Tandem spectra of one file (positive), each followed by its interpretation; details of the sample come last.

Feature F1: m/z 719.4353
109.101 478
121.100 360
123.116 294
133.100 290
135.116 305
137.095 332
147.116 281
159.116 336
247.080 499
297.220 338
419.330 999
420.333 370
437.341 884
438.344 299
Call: C40H63O11+; most likely C40H62O11 as [M+H]+. No structure assigned. Retention time: 515 s.
Assigned peaks: 437.341 C30H45O2+; 419.330 C30H43O+; 297.220 C21H29O+; 247.080 C10H15O7+; 159.116 C12H15+; 147.116 C11H15+; 137.095 C9H13O+; 135.116 C10H15+; 133.100 C10H13+; 123.116 C9H15+; 121.100 C9H13+; 109.101 C8H13+

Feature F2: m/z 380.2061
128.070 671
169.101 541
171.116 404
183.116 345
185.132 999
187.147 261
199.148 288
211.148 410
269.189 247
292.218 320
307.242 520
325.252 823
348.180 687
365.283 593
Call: C20H30NO6+; most likely C20H29NO6 as [M+H]+. No structure assigned. Retention time: 513 s.
Assigned peaks: 348.180 C19H26NO5+ (loss of CH4O); 269.189 C19H25O+; 211.148 C16H19+; 199.148 C15H19+; 187.147 C14H19+; 185.132 C14H17+; 183.116 C14H15+; 171.116 C13H15+; 169.101 C13H13+; 128.070 C6H10NO2+

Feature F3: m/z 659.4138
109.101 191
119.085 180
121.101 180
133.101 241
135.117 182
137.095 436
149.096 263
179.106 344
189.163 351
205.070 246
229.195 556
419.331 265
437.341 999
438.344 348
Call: C38H59O9+; most likely C38H58O9 as [M+H]+. No structure assigned. Retention time: 521 s.
Assigned peaks: 437.341 C30H45O2+; 419.331 C30H43O+; 229.195 C17H25+; 205.070 C8H13O6+; 189.163 C14H21+; 179.106 C11H15O2+; 149.096 C10H13O+; 137.095 C9H13O+; 135.117 C10H15+; 133.101 C10H13+; 121.101 C9H13+; 119.085 C9H11+; 109.101 C8H13+

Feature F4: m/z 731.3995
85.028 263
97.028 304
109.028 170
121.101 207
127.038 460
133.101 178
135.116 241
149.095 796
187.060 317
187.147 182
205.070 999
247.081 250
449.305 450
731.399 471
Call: C40H59O12+; most likely C40H58O12 as [M+H]+. No structure assigned. Retention time: 510 s.
Assigned peaks: 731.399 C40H59O12+ (precursor); 449.305 C30H41O3+; 247.081 C10H15O7+; 205.070 C8H13O6+; 187.147 C14H19+; 187.060 C8H11O5+; 149.095 C10H13O+; 135.116 C10H15+; 133.101 C10H13+; 127.038 C6H7O3+; 121.101 C9H13+; 109.028 C6H5O2+; 97.028 C5H5O2+; 85.028 C4H5O2+

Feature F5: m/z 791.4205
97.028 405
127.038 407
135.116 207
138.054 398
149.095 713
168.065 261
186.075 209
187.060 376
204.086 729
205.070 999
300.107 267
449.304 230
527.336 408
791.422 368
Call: Unassigned. Retention time: 509 s.

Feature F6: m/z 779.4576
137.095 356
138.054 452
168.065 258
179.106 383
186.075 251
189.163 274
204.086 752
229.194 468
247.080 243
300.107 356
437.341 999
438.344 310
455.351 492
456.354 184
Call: Best ion formula, uncertain: C42H67O13+. Retention time: 516 s.
Assigned peaks: 455.351 C30H47O3+; 437.341 C30H45O2+; 247.080 C10H15O7+; 229.194 C17H25+; 189.163 C14H21+; 179.106 C11H15O2+; 137.095 C9H13O+

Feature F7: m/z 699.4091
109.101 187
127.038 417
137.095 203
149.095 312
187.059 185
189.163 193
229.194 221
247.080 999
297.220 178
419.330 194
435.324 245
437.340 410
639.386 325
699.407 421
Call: Precursor loses C2H4O2 to 639.386. Candidate ion formulas, none certain: C40H59O10+ (score 0.15, explains 100%). Retention time: 518 s.

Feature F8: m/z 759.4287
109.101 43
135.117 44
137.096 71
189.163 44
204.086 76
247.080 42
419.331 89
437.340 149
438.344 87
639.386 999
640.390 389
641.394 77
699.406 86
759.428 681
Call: C40H64NaO12+; most likely C40H64O12 as [M+Na]+. No structure assigned. Retention time: 512 s.
Assigned peaks: 759.428 C40H64NaO12+ (precursor); 699.406 C38H60NaO10+ (loss of C2H4O2); 189.163 C14H21+; 137.096 C9H13O+; 135.117 C10H15+; 109.101 C8H13+

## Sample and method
Species: Melophlus (sponge)
Study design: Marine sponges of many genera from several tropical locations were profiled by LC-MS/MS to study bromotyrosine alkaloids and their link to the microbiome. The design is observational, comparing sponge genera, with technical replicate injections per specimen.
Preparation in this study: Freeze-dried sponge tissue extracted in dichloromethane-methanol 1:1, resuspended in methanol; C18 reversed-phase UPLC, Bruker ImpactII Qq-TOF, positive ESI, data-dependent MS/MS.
Run details: method: C18 reversed phase, positive ESI, Bruker ImpactII Qq-TOF; extract: dichloromethane-methanol (1:1); setting: Guam; material: frozen sponge tissue
Title: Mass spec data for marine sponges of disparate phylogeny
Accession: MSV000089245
